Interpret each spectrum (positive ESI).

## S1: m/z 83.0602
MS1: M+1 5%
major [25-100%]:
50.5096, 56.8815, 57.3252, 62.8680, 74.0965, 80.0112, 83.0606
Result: The ion is C4H7N2+. This scan alone may not settle the call. Much of the strong signal is not assigned to this ion. Retention 4.6 min. CE 53.

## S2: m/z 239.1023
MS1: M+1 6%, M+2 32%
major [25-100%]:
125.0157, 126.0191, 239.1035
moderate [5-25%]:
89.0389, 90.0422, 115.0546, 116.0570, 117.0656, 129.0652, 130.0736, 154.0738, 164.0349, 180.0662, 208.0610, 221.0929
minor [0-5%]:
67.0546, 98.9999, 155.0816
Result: The ion is C13H17ClNO+. What was isolated is the M+1 isotope of that ion. Retention 4.4 min. CE 53.

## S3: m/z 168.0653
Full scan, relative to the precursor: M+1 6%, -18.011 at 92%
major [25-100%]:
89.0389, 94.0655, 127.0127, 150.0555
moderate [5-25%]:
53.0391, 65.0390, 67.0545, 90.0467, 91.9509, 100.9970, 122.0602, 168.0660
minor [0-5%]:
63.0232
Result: [M+H]+ of C8H9NO3, probably Pyridoxal, Cc1ncc(CO)c(C=O)c1O. Likely class: Pyridines and derivatives. Confidence 0.75. Retention 4.3 min. CE 53.
Ranked candidates for C8H9NO3 [M+H]+: Pyridoxal, Cc1ncc(CO)c(C=O)c1O: 0.75; something else: 0.25
Peak formulas, by exact mass: 53.0391: C4H5+; 63.0232: C5H3+; 65.0390: C5H5+; 67.0545: C5H7+; 89.0389: C7H5+ loss of CH5NO3; 94.0655: C6H8N+ loss of C2H2O3; 122.0602: C7H8NO+ loss of CH2O2; 150.0555: C8H8NO2+ loss of H2O; 168.0660: C8H10NO3+ precursor

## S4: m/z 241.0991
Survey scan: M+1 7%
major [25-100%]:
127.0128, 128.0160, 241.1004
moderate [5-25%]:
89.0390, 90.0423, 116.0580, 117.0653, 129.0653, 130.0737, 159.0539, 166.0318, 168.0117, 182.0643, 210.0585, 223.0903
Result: Likely iron adduct ion: FeC10H21N2O+. This scan alone may not settle the call. Confidence 0.88. Retention 4.4 min. CE 53.

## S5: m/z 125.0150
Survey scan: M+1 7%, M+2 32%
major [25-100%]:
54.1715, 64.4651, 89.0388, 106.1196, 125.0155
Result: The ion is C7H6Cl+. This scan alone may not settle the call. Retention 4.5 min. CE 53.

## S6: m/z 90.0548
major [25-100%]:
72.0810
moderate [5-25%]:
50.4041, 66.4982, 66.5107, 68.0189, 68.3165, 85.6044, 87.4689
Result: Best ion formula, uncertain: C3H8NO2+. Much of the strong signal is not assigned to this ion. Retention 4.4 min. CE 53.

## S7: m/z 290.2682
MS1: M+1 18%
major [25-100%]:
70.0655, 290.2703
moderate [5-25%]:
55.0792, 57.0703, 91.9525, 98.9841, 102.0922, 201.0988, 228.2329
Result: Best ion formula, uncertain: C16H36NO3+. Confidence 0.65. Retention 4.5 min. CE 53.
Ranked candidates for C16H35NO3 [M+H]+: 2-[decyl-[2-(2-hydroxyethoxy)ethyl]amino]ethanol, CCCCCCCCCCN(CCO)CCOCCO: 0.39; something else: 0.61
Peak formulas, by exact mass: 57.0703: C4H9+; 70.0655: C4H8N+; 102.0922: C5H12NO+; 228.2329: C14H30NO+ loss of C2H6O2; 290.2703: C16H36NO3+ precursor

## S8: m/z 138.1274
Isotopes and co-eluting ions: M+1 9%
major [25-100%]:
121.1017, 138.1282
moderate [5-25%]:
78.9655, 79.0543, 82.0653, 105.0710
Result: Likely formula C9H15N ([M+H]+, ion C9H16N+). Confidence 0.71. Retention 4.5 min. CE 53.
Peak formulas, by exact mass: 79.0543: C6H7+ loss of C3H9N; 82.0653: C5H8N+ loss of C4H8; 121.1017: C9H13+ loss of NH3; 138.1282: C9H16N+ precursor

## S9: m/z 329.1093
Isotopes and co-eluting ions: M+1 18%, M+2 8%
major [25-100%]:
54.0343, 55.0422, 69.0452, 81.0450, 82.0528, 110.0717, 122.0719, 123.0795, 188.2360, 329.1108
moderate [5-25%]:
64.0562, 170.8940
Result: Formula candidates: C12H17N4O7+ (80% of fragment height). Retention 4.5 min. CE 53.

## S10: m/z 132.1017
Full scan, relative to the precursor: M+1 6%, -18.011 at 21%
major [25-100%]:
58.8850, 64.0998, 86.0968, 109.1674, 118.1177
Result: The ion is C6H14NO2+. This scan alone may not settle the call. Much of the strong signal is not assigned to this ion. Retention 4.4 min. CE 53.

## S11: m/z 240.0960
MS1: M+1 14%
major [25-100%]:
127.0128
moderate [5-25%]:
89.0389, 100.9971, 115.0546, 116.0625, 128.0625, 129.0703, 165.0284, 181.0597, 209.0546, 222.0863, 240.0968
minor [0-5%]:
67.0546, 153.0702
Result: The ion is C13H17ClNO+. What was isolated is the M+2 isotope of that ion. Retention 4.3 min. CE 53.

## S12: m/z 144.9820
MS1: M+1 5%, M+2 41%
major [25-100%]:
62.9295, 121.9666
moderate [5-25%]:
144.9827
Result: Reads as inorganic or metal-containing ion. Confidence 0.80. Retention 4.3 min. CE 53.

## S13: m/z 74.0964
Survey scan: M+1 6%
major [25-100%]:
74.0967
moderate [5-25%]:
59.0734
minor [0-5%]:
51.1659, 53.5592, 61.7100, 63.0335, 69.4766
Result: The ion is C4H12N+. This scan alone may not settle the call. Retention 4.4 min. CE 53.

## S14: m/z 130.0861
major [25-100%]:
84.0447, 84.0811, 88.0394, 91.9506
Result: Likely formula C6H11NO2 ([M+H]+, ion C6H12NO2+). Confidence 0.84. The spectrum may be mixed. Retention 4.5 min. CE 53.
Peak formulas, by exact mass: 84.0447: C4H6NO+ loss of C2H6O; 84.0811: C5H10N+ loss of CH2O2; 88.0394: C3H6NO2+ loss of C3H6

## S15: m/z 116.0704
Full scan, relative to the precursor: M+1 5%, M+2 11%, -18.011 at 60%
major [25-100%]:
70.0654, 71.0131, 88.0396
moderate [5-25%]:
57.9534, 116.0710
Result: Likely formula C5H9NO2 ([M+H]+, ion C5H10NO2+). Likely class: Carboxylic acids and derivatives. Confidence 0.88. Retention 4.4 min. CE 53.
Ranked candidates for C5H9NO2 [M+H]+: Proline, O=C(O)C1CCCN1: 0.41; something else: 0.59
Peak formulas, by exact mass: 70.0654: C4H8N+ loss of CH2O2; 71.0131: C3H3O2+ loss of C2H7N; 88.0396: C3H6NO2+ loss of C2H4; 116.0710: C5H10NO2+ precursor

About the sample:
Organism or sample type: Rattus norvegicus
Mass spectrometer: Thermo Q Exactive Orbitrap
Time: 3 weeks treatment
Treatment: fluoxetine
Material: serum
Health: control (group housed)
Dose: 15 mg/kg/day
This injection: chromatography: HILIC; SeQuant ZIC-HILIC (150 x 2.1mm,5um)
Study: Potential serum metabolite markers and predictive features of depressive-like behavior and effective fluoxetine treatment in chronically socially isolated rats
Accession: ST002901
